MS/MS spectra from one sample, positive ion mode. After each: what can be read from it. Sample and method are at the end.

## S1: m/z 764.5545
55.0552 7
57.0708 14
58.0661 6 C3H8N+
60.0817 16 C3H10N+
67.0551 13 C5H7+
69.0707 8 C5H9+
71.0738 4
71.0863 9 C5H11+
79.0550 9 C6H7+
81.0706 14 C6H9+
83.0862 6 C6H11+
85.1019 5 C6H13+
86.0971 56 C5H12N+
87.1003 14
91.0548 9 C7H7+
93.0705 9 C7H9+
95.0861 14 C7H11+
105.0704 5 C8H9+
109.1015 5 C8H13+
119.0858 4
125.0000 33
126.0033 4
127.0042 5
144.1020 4 C7H14NO2+
184.0734 100
185.0770 27
186.0778 18
236.1492 30
What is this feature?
Ion formula probably C42H80NNaO7P+. This spectrum alone may not be enough to confirm it. The spectrum may be mixed. tR 9.7 min. Energy setting: 45.

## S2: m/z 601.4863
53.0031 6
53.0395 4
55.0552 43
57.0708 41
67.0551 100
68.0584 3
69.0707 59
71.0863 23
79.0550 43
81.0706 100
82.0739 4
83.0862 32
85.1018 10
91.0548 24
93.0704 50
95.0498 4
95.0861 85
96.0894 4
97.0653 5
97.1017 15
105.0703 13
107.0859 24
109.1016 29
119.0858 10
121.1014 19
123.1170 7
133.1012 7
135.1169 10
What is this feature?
By mass alone: 135.1169 C10H15+, 133.1012 C10H13+, 123.1170 C9H15+, 121.1014 C9H13+, 119.0858 C9H11+, 109.1016 C8H13+, 107.0859 C8H11+, 105.0703 C8H9+, 97.1017 C7H13+, 97.0653 C6H9O+, 95.0861 C7H11+, 93.0704 C7H9+, 91.0548 C7H7+, 85.1018 C6H13+. tR 6.6 min. Energy setting: 45.

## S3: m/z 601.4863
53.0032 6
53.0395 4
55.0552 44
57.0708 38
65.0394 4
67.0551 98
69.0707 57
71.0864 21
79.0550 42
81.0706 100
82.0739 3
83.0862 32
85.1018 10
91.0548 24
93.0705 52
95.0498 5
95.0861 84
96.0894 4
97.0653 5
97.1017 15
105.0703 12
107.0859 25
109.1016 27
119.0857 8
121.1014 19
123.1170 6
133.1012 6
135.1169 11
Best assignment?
By mass alone: 135.1169 C10H15+, 133.1012 C10H13+, 123.1170 C9H15+, 121.1014 C9H13+, 119.0857 C9H11+, 109.1016 C8H13+, 107.0859 C8H11+, 105.0703 C8H9+, 97.1017 C7H13+, 95.0861 C7H11+, 95.0498 C6H7O+, 93.0705 C7H9+, 91.0548 C7H7+, 85.1018 C6H13+. tR 6.4 min. Energy setting: 45.

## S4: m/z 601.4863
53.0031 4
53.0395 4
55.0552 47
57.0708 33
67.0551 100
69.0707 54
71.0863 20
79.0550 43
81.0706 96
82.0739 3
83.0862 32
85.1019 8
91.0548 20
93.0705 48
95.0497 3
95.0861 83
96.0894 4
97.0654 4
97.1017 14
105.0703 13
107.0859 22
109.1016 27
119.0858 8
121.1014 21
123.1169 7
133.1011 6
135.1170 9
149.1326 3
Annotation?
By mass alone: 135.1170 C10H15+, 133.1011 C10H13+, 123.1169 C9H15+, 121.1014 C9H13+, 119.0858 C9H11+, 109.1016 C8H13+, 107.0859 C8H11+, 105.0703 C8H9+, 97.1017 C7H13+, 95.0861 C7H11+, 93.0705 C7H9+, 91.0548 C7H7+. tR 6.1 min. Energy setting: 45.

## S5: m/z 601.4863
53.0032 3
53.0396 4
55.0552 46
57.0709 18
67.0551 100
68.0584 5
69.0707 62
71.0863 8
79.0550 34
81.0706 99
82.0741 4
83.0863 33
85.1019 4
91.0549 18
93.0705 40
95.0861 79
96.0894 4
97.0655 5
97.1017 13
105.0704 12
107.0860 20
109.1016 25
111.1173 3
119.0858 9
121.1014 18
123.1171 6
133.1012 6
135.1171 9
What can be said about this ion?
By mass alone: 135.1171 C10H15+, 133.1012 C10H13+, 123.1171 C9H15+, 121.1014 C9H13+, 119.0858 C9H11+, 109.1016 C8H13+, 107.0860 C8H11+, 105.0704 C8H9+, 97.1017 C7H13+, 95.0861 C7H11+, 93.0705 C7H9+. tR 5.5 min. Energy setting: 45.

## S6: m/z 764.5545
55.0552 5 C4H7+
57.0708 9
58.0661 5
60.0817 15 C3H10N+
67.0551 8 C5H7+
69.0707 6 C5H9+
71.0737 4
71.0864 5 C5H11+
79.0550 5 C6H7+
81.0706 11 C6H9+
83.0863 4
85.1018 3
86.0971 53 C5H12N+
87.1004 12
91.0548 4 C7H7+
93.0704 5 C7H9+
95.0861 9 C7H11+
104.1074 3
105.0704 3
109.1016 4
125.0000 31 C2H6O4P+
126.0034 3
127.0043 4
144.1019 4
184.0734 100 C5H15NO4P+
185.0769 23
186.0778 15
236.1492 27
Best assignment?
Likely the lipid PC O-36:6 (C44H78NO7P, [M+H]+). This scan alone may not settle the call. The spectrum may be mixed. tR 9.9 min. Energy setting: 45.

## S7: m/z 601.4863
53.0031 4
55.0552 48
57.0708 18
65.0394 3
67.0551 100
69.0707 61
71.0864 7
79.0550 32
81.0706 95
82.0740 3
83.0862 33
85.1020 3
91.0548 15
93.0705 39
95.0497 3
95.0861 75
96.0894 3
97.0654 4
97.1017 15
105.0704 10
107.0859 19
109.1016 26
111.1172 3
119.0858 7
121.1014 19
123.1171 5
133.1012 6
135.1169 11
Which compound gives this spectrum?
By mass alone: 135.1169 C10H15+, 133.1012 C10H13+, 123.1171 C9H15+, 121.1014 C9H13+, 119.0858 C9H11+, 109.1016 C8H13+, 107.0859 C8H11+, 105.0704 C8H9+, 97.1017 C7H13+, 95.0861 C7H11+, 93.0705 C7H9+, 91.0548 C7H7+. tR 7.2 min. Energy setting: 45.

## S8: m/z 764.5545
57.0709 2
58.0661 2
60.0817 12
61.0850 1
67.0552 2
71.0738 3
71.0864 1
79.0549 1
81.0706 3
86.0971 52 C5H12N+
87.1004 9
91.0548 1
93.0704 1
95.0860 2
98.9848 3
104.1073 3
125.0000 30 C2H6O4P+
126.0036 2
127.0047 1
144.1021 1
184.0734 100 C5H15NO4P+
185.0770 20
186.0780 8
236.1492 8
Best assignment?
Likely the lipid PC O-36:6 (C44H78NO7P, [M+H]+). The spectrum may be mixed. tR 10.0 min. Energy setting: 45.

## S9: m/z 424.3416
55.0552 14
57.0345 21
57.0708 97 C4H9+
59.0502 15
60.0817 14 C3H10N+
67.0551 15 C5H7+
69.0708 43 C5H9+
70.0660 22 C4H8N+
71.0864 85 C5H11+
75.0448 63 C3H7O2+
81.0707 39 C6H9+
83.0862 30 C6H11+
84.0818 15
85.0291 100 C4H5O2+
85.1019 62 C6H13+
89.0604 89
93.0704 14 C7H9+
95.0861 41 C7H11+
97.1017 24 C7H13+
98.9847 86
107.0859 17 C8H11+
109.1016 34 C8H13+
121.1015 16 C9H13+
123.1168 18 C9H15+
133.0860 35
133.1013 13 C10H13+
135.1169 18 C10H15+
155.0105 55
Which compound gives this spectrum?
Ion formula probably C25H46NO4+. The spectrum may be mixed. tR 2.0 min. Energy setting: 35.

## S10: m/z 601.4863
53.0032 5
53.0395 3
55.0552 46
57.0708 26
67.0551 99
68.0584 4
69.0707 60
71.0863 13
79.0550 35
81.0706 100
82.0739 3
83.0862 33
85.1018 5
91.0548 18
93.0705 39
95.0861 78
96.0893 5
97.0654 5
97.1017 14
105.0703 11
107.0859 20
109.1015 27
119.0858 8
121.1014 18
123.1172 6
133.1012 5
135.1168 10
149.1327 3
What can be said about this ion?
By mass alone: 135.1168 C10H15+, 133.1012 C10H13+, 123.1172 C9H15+, 121.1014 C9H13+, 119.0858 C9H11+, 109.1015 C8H13+, 107.0859 C8H11+, 105.0703 C8H9+, 97.1017 C7H13+, 95.0861 C7H11+, 93.0705 C7H9+, 91.0548 C7H7+. tR 7.0 min. Energy setting: 45.

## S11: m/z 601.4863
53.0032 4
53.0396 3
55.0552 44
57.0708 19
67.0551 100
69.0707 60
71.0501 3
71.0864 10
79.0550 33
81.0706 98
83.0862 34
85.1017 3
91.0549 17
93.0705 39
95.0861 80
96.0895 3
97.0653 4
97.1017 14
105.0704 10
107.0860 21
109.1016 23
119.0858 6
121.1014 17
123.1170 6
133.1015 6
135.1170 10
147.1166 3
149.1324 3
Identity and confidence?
By mass alone: 135.1170 C10H15+, 133.1015 C10H13+, 123.1170 C9H15+, 121.1014 C9H13+, 119.0858 C9H11+, 109.1016 C8H13+, 107.0860 C8H11+, 105.0704 C8H9+, 97.1017 C7H13+, 95.0861 C7H11+, 93.0705 C7H9+, 91.0549 C7H7+. tR 7.5 min. Energy setting: 45.

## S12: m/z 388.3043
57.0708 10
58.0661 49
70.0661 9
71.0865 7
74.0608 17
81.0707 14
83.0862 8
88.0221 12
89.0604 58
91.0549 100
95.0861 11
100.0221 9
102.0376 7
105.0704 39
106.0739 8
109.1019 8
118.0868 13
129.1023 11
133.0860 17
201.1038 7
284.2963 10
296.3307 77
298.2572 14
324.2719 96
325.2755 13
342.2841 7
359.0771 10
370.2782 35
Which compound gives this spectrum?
By mass alone: 133.0860 C6H13O3+, 129.1023 C6H13N2O+, 118.0868 C5H12NO2+, 105.0704 C8H9+, 95.0861 C7H11+, 91.0549 C7H7+. tR 2.0 min. Energy setting: 35.

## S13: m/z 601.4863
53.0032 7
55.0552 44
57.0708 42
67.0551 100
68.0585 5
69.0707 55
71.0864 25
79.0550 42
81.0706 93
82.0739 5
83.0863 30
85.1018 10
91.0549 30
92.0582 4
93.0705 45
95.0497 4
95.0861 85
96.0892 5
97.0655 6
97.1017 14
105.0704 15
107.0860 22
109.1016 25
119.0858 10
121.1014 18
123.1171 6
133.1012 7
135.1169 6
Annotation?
By mass alone: 135.1169 C10H15+, 133.1012 C10H13+, 123.1171 C9H15+, 121.1014 C9H13+, 119.0858 C9H11+, 109.1016 C8H13+, 107.0860 C8H11+, 105.0704 C8H9+, 97.1017 C7H13+, 95.0861 C7H11+, 93.0705 C7H9+, 91.0549 C7H7+. tR 6.7 min. Energy setting: 45.

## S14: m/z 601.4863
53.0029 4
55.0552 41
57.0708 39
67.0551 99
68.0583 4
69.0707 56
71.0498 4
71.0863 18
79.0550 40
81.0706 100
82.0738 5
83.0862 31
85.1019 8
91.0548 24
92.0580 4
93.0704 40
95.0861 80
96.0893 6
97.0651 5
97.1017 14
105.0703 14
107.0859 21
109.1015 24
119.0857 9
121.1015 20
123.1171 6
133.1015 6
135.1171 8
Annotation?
By mass alone: 135.1171 C10H15+, 133.1015 C10H13+, 123.1171 C9H15+, 121.1015 C9H13+, 119.0857 C9H11+, 109.1015 C8H13+, 107.0859 C8H11+, 105.0703 C8H9+, 97.1017 C7H13+, 97.0651 C6H9O+, 95.0861 C7H11+, 93.0704 C7H9+, 91.0548 C7H7+. tR 6.9 min. Energy setting: 45.

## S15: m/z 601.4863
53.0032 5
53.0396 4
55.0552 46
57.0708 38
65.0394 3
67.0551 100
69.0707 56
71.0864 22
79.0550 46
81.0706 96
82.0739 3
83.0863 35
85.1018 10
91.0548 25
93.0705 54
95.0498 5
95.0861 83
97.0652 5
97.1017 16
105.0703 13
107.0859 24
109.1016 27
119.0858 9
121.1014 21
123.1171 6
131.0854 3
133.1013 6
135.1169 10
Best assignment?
By mass alone: 135.1169 C10H15+, 133.1013 C10H13+, 123.1171 C9H15+, 121.1014 C9H13+, 119.0858 C9H11+, 109.1016 C8H13+, 107.0859 C8H11+, 105.0703 C8H9+, 97.1017 C7H13+, 95.0861 C7H11+, 93.0705 C7H9+, 91.0548 C7H7+. tR 6.3 min. Energy setting: 45.

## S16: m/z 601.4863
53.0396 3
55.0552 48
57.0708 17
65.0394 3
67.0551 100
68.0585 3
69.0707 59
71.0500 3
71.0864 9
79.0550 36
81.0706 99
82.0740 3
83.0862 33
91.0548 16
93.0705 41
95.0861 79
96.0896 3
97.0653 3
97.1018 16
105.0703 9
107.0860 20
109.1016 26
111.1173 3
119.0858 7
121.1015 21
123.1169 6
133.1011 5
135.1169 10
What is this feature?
By mass alone: 135.1169 C10H15+, 133.1011 C10H13+, 123.1169 C9H15+, 121.1015 C9H13+, 119.0858 C9H11+, 109.1016 C8H13+, 107.0860 C8H11+, 105.0703 C8H9+, 97.1018 C7H13+, 95.0861 C7H11+, 93.0705 C7H9+, 91.0548 C7H7+. tR 5.8 min. Energy setting: 45.

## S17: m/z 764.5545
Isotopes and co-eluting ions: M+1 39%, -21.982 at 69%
55.0552 8
57.0708 18
58.0661 9 C3H8N+
60.0817 18 C3H10N+
67.0551 17 C5H7+
69.0707 9 C5H9+
71.0863 12 C5H11+
79.0550 11 C6H7+
81.0706 19 C6H9+
83.0861 6 C6H11+
85.1019 8 C6H13+
86.0971 62 C5H12N+
87.1003 16
91.0547 11 C7H7+
93.0705 11 C7H9+
95.0861 17 C7H11+
105.0703 6 C8H9+
107.0861 4 C8H11+
109.1014 7 C8H13+
119.0857 4
125.0000 31
126.0035 4
127.0042 6
144.1018 6 C7H14NO2+
184.0734 100
185.0770 30
186.0779 23
236.1492 41
Identity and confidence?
Ion formula probably C42H80NNaO7P+. This spectrum alone may not be enough to confirm it. tR 9.6 min. Energy setting: 45.

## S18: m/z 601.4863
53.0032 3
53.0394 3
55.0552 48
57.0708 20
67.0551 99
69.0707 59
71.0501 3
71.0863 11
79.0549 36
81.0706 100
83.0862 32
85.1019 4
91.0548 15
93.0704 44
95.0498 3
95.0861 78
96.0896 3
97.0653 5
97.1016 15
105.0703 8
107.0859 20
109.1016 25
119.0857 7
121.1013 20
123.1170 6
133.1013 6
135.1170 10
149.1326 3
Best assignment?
By mass alone: 135.1170 C10H15+, 133.1013 C10H13+, 123.1170 C9H15+, 121.1013 C9H13+, 119.0857 C9H11+, 109.1016 C8H13+, 107.0859 C8H11+, 105.0703 C8H9+, 97.1016 C7H13+, 95.0861 C7H11+, 93.0704 C7H9+, 91.0548 C7H7+. tR 6.0 min. Energy setting: 45.

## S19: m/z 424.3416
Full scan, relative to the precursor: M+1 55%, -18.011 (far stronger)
55.0551 7 C4H7+
57.0343 7 C3H5O+
57.0708 28 C4H9+
60.0815 9 C3H10N+
67.0551 4 C5H7+
69.0707 19 C5H9+
70.0657 5 C4H8N+
71.0864 21 C5H11+
75.0447 10 C3H7O2+
81.0705 12 C6H9+
83.0859 6 C6H11+
85.0291 100 C4H5O2+
85.1019 17 C6H13+
89.0604 20
93.0701 4
95.0859 11 C7H11+
97.1015 8 C7H13+
98.9846 38
109.1014 10 C8H13+
121.1011 5 C9H13+
133.0857 10
133.1013 4 C10H13+
135.1173 5 C10H15+
141.1020 4
144.1019 5 C7H14NO2+
155.0103 43
165.0928 5
338.2383 6
Annotation?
Ion formula probably C25H46NO4+. tR 1.8 min. Energy setting: 35.

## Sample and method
Sample origin: Homo sapiens
MS platform: Thermo LTQ XL
Study design: Lipidomic profiling of lung tissue from non-small cell lung cancer patients (adenocarcinoma and squamous cell carcinoma) to find discriminant lipids. Tumor tissue was compared with paired adjacent and distant normal tissue, with discovery and validation sets.
Preparation in this study: Tissue homogenized in 80% methanol, then dichloromethane/methanol (3:1) for lipids; dried extract. UPLC on C18 (50 x 2.1 mm, 1.7 um) with HRMS on Thermo LTQ XL, positive and negative modes.
Sample metadata: material: lung tissue; chromatography: Reversed phase; ACQUITY UPLC BEH C18 (50 x 2.1mm,1.7um)
Project: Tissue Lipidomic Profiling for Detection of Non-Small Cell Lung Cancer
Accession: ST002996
